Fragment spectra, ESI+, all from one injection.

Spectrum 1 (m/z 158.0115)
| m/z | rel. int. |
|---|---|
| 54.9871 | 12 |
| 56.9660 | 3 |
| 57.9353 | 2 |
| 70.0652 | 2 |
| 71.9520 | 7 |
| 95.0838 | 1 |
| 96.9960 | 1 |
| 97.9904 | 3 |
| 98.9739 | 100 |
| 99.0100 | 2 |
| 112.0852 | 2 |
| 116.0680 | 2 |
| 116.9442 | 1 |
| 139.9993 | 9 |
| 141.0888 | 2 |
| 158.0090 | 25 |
Likely inorganic or metal-containing ion. It comes off at 0.1 min.

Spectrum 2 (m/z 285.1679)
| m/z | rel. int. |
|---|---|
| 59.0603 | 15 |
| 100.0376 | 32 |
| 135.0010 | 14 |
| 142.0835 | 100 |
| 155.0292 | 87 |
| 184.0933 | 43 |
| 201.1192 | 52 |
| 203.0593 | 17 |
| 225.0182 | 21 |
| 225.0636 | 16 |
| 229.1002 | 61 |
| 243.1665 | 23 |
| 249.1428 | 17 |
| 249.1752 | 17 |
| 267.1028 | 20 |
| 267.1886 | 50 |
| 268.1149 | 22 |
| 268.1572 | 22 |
Fragments with one fitting formula: 59.0603 C2H7N2+. No formula scored well. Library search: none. It comes off at 0.4 min.

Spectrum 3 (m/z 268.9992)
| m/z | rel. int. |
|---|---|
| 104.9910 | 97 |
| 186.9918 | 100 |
Likely inorganic or metal-containing ion. It comes off at 0.4 min.

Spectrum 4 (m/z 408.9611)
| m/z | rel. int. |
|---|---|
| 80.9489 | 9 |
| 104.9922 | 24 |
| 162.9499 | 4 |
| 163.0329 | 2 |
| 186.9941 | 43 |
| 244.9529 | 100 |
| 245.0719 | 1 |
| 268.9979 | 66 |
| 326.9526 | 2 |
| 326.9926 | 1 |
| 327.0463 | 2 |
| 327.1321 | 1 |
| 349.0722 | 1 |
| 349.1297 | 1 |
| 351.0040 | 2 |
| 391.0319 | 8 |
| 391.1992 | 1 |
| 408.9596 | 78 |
Probably not a sample metabolite as such: salt cluster ion, C8H12O8ClNa6+. It comes off at 0.4 min.

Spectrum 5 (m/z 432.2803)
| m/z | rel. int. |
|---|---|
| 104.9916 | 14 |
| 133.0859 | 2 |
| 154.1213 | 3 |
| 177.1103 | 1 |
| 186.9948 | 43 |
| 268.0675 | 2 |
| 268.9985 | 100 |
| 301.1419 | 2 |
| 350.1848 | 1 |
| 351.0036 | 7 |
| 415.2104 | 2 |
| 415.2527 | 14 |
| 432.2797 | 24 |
Neutral losses: NH3 to 415.2527. Best ion formula, uncertain: C18H42NO10+. The call may need more than this one scan. Much of the strong signal is not assigned to this ion. It comes off at 0.4 min.

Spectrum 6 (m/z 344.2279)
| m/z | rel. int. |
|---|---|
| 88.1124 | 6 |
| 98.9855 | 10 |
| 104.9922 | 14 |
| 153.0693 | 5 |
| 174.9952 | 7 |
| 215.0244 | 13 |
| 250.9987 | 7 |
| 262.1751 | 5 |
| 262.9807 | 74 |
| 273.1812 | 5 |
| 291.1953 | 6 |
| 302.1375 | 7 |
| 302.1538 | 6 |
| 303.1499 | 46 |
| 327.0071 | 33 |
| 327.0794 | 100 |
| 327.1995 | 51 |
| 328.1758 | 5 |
Neutral losses: NH3 to 327.1995. Best ion formula, uncertain: C14H34NO8+. The call may need more than this one scan. Much of the strong signal is not assigned to this ion. It comes off at 0.4 min.

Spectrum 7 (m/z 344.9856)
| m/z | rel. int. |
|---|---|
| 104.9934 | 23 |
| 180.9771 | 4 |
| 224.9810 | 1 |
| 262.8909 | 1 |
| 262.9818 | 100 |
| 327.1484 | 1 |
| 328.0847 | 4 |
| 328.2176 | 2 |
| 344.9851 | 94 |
Candidate ion formulas, none certain: C14H10NaO5S2+ 0.16. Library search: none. It comes off at 0.4 min.

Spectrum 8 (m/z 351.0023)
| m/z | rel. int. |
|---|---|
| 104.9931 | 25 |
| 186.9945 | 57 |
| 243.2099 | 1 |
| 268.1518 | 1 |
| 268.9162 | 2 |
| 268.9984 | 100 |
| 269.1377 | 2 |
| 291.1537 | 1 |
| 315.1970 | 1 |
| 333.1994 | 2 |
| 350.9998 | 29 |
Probably not a sample metabolite as such: salt cluster ion, C8H12O8Na5+. It comes off at 0.4 min.

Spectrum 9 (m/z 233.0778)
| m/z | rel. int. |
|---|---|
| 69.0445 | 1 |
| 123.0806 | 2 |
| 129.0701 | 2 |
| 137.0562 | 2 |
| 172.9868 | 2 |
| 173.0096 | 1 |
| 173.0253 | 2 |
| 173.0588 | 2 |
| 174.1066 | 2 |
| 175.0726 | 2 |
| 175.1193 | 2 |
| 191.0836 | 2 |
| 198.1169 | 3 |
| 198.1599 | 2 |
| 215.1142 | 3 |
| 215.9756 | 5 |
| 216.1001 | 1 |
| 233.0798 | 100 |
Fragments with one fitting formula: 123.0806 C8H11O+, 69.0445 C3H5N2+. No formula scored well. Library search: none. It comes off at 0.5 min.

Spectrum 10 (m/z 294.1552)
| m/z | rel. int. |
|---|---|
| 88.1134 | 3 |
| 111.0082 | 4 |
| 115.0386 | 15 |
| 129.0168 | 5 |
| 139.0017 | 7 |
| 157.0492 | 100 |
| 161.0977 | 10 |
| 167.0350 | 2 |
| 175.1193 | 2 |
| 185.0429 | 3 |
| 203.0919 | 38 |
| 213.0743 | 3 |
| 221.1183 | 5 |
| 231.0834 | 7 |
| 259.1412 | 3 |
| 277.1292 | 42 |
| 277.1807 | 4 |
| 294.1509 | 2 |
Neutral losses: NH3 to 277.1292, C3H9NO2 to 203.0919. Main product ions: 277.1292 C12H21O7+, 157.0492 C7H9O4+. [M+NH4]+ of C12H20O7; a weak lead is Triethyl citrate, CCOC(=O)CC(O)(CC(=O)OCC)C(=O)OCC or something close to it. It comes off at 0.5 min.
Structure candidates for C12H20O7 [M+NH4]+, most likely first: Triethyl citrate, CCOC(=O)CC(O)(CC(=O)OCC)C(=O)OCC (0.44); CCOC(=O)C1OC(C)(OCC)OC1C(=O)OCC (0.12); CCOC(=O)C(O)C1CCC(C(O)C(=O)OCC)O1 (0.08); triethyl 1-hydroxypropane-1,2,3-tricarboxylate, CCOC(=O)CC(C(=O)OCC)C(O)C(=O)OCC (0.07); diethyl 3-hydroxy-3-(2-methoxyacetyl)pentanedioate, CCOC(=O)CC(O)(CC(=O)OCC)C(=O)COC (0.05); none of these (0.24)

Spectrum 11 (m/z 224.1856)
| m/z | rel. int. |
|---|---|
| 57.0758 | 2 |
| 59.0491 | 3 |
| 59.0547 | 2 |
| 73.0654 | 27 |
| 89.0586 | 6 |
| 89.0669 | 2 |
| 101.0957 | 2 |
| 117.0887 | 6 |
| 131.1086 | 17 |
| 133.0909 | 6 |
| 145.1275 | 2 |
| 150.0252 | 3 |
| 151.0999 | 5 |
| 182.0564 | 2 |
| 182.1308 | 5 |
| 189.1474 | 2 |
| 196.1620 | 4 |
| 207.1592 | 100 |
Neutral losses: NH3 to 207.1592. Ion C10H26NO4+, likely [M+NH4]+ of C10H22O4; structure open. It comes off at 0.5 min.
Structure candidates for C10H22O4 [M+NH4]+, most likely first: 3-[3-(3-methoxypropoxy)propoxy]propan-1-ol, COCCCOCCCOCCCO (0.14); COCC(C)OCC(C)OCC(C)O (0.10); none of these (0.76)

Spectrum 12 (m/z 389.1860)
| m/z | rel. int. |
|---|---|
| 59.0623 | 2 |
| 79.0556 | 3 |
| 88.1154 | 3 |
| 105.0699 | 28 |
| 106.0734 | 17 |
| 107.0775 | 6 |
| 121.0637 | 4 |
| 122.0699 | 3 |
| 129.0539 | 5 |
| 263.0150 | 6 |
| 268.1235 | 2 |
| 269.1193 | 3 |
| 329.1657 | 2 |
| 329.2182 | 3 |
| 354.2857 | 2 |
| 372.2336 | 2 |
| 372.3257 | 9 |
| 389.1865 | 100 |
Best ion formula, uncertain: C22H27O6+. What was isolated is the M+2 isotope of that ion. It comes off at 0.5 min.

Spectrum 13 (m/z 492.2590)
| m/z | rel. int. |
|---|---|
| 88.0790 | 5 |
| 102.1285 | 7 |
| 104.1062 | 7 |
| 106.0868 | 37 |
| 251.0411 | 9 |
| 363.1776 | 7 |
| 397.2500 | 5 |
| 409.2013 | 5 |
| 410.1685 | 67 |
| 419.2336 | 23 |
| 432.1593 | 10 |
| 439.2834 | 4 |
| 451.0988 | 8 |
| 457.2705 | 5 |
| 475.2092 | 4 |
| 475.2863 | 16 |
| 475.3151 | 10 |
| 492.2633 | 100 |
Fragments with one fitting formula: 106.0868 C4H12NO2+, 104.1062 C5H14NO+, 102.1285 C6H16N+. No formula scored well. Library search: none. It comes off at 0.5 min.

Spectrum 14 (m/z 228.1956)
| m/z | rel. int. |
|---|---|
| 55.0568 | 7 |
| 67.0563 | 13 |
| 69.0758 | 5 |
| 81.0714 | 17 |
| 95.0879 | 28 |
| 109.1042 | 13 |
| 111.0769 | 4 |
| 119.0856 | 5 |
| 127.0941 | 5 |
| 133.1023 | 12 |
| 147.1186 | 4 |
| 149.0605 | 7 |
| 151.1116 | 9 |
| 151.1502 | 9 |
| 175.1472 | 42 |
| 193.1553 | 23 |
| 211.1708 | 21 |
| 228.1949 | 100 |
No formula scored well. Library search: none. It comes off at 0.5 min.

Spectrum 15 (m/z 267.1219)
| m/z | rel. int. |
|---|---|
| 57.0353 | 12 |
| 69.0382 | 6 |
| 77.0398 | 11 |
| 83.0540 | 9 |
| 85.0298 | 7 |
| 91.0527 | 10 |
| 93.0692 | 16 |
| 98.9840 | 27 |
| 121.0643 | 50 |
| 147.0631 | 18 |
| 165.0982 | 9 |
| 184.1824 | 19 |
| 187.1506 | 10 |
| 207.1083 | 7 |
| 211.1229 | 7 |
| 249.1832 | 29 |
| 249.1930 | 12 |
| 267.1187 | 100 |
Neutral losses: C6H10O4 to 121.0643. Fragments with one fitting formula: 93.0692 C7H9+. No formula scored well. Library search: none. It comes off at 0.5 min.

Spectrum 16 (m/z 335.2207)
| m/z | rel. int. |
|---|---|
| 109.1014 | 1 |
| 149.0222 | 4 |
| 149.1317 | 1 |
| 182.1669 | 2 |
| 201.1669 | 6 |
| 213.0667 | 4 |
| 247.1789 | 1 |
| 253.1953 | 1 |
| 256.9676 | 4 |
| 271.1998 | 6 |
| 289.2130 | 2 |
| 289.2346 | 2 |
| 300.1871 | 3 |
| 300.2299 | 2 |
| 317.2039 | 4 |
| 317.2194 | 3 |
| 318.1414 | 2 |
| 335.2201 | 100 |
Peaks explained: 253.1953 C19H25+, 149.1317 C11H17+, 149.0222 C8H5O3+, 109.1014 C8H13+. Ion C20H31O4+, likely [M+H]+ of C20H30O4; structure open. It comes off at 0.6 min.

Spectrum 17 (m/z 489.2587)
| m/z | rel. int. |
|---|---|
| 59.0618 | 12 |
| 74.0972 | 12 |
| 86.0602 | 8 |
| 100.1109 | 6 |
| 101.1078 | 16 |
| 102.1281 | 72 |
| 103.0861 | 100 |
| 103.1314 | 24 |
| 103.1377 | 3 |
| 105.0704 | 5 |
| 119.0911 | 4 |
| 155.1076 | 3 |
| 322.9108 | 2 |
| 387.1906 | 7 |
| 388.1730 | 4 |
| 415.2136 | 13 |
Fragments with one fitting formula: 103.0861 C4H11N2O+, 102.1281 C6H16N+, 101.1078 C5H13N2+. Candidate ion formulas, none certain: C26H37N2O7+ 0.28. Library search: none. It comes off at 0.6 min.

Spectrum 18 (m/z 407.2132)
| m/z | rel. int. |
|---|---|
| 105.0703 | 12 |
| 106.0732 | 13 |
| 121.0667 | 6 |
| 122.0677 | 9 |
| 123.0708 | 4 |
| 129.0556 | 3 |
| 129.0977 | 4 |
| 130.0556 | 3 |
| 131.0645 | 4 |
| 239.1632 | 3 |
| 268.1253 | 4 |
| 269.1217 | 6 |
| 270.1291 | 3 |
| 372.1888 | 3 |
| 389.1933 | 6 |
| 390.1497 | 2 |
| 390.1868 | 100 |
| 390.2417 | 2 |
Neutral losses: NH3 to 390.1868. Fragments with one fitting formula: 105.0703 C8H9+. Candidate ion formulas, none certain: C17H35N4O3S2+ 0.13. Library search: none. It comes off at 0.6 min.

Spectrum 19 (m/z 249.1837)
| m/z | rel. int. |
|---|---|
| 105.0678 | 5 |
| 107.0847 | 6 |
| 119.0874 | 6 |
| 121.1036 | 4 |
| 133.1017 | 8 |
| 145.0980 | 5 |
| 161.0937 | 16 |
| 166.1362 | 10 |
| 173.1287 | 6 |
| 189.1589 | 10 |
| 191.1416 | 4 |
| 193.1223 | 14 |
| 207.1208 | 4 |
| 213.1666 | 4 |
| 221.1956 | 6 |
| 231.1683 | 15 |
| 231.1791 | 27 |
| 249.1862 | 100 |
Best ion formula, uncertain: C16H25O2+. It comes off at 0.6 min.

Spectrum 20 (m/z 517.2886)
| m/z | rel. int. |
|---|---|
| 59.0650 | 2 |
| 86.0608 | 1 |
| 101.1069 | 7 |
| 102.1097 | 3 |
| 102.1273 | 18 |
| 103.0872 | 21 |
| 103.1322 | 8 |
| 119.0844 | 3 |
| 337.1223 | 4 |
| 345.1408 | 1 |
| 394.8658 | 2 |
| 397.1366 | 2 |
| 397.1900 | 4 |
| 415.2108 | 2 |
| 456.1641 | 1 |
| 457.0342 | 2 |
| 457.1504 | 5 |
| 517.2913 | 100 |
Fragments with one fitting formula: 103.0872 C4H11N2O+, 102.1273 C6H16N+, 101.1069 C5H13N2+. No formula scored well. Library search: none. It comes off at 0.7 min.

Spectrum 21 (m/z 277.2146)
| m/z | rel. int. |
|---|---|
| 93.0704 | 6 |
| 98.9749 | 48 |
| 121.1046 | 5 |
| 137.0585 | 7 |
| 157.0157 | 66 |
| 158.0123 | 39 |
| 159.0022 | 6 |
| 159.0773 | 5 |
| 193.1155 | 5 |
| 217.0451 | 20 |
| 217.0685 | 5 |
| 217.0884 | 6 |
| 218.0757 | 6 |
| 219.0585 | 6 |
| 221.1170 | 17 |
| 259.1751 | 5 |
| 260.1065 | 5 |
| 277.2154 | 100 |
Best ion formula, uncertain: C18H29O2+. Another ion of the same compound would help confirm this. It comes off at 0.8 min.

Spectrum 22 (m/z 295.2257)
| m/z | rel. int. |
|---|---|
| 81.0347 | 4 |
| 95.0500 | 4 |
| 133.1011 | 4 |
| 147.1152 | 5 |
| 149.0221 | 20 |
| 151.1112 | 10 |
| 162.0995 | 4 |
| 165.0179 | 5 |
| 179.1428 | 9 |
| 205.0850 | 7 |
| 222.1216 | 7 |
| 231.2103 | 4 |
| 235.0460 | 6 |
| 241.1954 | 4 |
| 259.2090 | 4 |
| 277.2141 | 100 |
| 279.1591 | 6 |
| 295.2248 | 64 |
Neutral losses: H2O to 277.2141. Main product ions: 277.2141 C18H29O2+, 151.1112 C10H15O+. Composition C18H31O3+; not identified further. It comes off at 0.8 min.

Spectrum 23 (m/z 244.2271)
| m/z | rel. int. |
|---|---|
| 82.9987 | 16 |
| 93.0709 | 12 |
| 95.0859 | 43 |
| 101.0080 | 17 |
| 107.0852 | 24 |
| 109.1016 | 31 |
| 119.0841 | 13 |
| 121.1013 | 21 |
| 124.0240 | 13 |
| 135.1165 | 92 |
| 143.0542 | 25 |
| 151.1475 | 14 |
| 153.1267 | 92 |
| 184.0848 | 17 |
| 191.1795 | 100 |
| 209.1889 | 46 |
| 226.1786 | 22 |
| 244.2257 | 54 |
Neutral losses: H2O + NH3 to 209.1889. Ion C14H30NO2+, likely [M+NH4]+ of C14H26O2; structure open. It comes off at 0.9 min.

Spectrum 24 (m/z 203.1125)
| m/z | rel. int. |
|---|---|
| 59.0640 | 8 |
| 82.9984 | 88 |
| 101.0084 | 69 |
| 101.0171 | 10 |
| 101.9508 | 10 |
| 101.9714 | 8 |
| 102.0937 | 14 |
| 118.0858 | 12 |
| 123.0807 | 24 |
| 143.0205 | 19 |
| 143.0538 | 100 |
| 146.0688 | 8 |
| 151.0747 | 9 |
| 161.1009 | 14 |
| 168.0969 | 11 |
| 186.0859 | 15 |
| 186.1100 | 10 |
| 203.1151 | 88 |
Neutral losses: NH3 to 186.0859, C2H2O to 161.1009. Fragments with one fitting formula: 118.0858 C5H12NO2+. No formula scored well. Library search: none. It comes off at 1.0 min.

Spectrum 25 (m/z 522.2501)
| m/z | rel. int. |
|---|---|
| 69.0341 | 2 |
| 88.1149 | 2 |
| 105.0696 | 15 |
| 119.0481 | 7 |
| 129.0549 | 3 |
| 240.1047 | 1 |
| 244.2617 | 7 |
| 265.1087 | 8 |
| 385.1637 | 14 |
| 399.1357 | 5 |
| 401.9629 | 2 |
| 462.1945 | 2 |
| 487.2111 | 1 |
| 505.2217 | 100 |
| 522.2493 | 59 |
Neutral losses: NH3 to 505.2217. Fragments with one fitting formula: 105.0696 C8H9+. Candidate ion formulas, none certain: C27H40NO7S+ 0.51. If right, neutral C27H36O7S, [M+NH4]+. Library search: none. It comes off at 1.0 min.

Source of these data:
Method: QTOF positive mode
Run type: standard
Material: lipid standards
Title: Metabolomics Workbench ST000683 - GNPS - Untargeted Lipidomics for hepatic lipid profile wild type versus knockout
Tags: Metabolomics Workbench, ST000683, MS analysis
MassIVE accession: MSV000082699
